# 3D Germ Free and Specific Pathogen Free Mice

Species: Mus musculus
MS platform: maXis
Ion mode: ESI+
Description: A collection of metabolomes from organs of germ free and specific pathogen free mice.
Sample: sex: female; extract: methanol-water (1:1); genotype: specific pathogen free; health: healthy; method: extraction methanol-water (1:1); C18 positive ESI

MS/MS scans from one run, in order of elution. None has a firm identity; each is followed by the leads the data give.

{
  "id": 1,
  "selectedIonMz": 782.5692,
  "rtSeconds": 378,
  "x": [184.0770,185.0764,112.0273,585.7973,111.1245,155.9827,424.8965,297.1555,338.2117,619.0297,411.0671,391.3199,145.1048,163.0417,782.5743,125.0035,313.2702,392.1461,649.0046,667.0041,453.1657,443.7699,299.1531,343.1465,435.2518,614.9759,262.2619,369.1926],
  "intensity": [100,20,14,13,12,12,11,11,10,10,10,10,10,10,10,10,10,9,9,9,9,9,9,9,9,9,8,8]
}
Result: Tentative composition C44H81NO8P+.

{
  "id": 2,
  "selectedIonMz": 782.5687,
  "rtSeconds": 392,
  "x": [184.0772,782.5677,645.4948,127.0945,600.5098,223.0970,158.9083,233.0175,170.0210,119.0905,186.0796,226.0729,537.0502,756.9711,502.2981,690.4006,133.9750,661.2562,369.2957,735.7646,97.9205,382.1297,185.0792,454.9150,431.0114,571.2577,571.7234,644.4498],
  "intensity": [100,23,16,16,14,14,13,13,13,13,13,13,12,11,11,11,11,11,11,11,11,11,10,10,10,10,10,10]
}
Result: Tentative composition C44H81NO8P+.

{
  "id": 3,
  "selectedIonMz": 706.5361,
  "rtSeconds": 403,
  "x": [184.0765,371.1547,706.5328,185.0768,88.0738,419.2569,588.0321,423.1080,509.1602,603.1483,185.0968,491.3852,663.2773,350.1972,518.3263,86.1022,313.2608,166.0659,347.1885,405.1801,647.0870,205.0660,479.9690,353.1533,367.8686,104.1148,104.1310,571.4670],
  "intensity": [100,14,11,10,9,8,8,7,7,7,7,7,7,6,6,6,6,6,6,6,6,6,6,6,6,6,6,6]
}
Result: Probably PC 30:0, C38H76NO8P, as [M+H]+.
Peak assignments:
- 166.0659 = C12H8N+
- 184.0765 = C12H10NO+
- 185.0968 = C13H13O+
- 205.0660 = C15H9O+
- 350.1972 = C19H28NO5+
- 419.2569 = C21H40O6P+
- 491.3852 = C27H56O5P+
- 706.5328 = precursor

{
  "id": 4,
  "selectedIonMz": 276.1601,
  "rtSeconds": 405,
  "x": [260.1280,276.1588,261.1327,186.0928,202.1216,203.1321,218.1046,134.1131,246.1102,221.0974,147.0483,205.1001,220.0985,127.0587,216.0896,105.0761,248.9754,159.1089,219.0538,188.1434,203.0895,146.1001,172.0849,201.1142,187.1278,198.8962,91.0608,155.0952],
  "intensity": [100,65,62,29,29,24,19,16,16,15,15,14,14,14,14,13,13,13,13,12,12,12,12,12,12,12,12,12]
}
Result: Tentative composition C16H22NO3+. A better scan would help confirm this. Much of the strong signal is not assigned to this ion.

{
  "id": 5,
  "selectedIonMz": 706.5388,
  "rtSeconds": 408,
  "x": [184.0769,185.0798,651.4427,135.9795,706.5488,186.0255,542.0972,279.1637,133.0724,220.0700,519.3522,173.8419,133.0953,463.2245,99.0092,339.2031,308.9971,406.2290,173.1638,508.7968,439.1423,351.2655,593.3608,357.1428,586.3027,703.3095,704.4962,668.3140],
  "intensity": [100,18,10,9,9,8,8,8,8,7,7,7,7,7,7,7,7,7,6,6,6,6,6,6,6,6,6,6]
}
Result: Tentative composition C38H77NO8P+. A better scan would help confirm this.

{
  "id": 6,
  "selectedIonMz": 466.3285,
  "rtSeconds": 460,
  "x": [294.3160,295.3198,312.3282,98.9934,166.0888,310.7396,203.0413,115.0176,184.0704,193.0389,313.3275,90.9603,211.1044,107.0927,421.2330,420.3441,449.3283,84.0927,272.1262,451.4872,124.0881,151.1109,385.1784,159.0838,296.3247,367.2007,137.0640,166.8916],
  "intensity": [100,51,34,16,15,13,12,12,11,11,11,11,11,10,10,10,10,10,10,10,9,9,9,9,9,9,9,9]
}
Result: A weak lead: LPE O-18:1, C23H48NO6P, [M+H]+.

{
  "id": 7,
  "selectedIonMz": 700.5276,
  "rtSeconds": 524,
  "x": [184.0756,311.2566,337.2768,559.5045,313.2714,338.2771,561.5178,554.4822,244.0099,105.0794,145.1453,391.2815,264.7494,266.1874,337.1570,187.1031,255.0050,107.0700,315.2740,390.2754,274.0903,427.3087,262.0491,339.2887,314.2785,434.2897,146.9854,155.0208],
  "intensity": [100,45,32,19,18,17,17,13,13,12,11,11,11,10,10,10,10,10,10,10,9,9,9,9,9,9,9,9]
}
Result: Tentative composition C39H75NO7P+. Likely class: Glycerophospholipids.
Peak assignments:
- 107.0700 = C4H11O3+
- 184.0756 = C12H10NO+
- 266.1874 = C12H29NO3P+
- 311.2566 = C19H35O3+
- 337.2768 = C24H35N+•
- 339.2887 = C21H39O3+
- 390.2754 = C20H41NO4P+

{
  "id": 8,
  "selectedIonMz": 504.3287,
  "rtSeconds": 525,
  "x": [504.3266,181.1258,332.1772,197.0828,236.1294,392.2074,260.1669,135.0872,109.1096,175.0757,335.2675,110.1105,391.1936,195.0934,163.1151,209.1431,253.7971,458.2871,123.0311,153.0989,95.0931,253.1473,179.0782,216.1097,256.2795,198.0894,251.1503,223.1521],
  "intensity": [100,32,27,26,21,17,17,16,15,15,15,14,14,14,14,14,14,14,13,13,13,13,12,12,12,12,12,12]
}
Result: Tentative composition C27H47NNaO6+. A better scan would help confirm this.
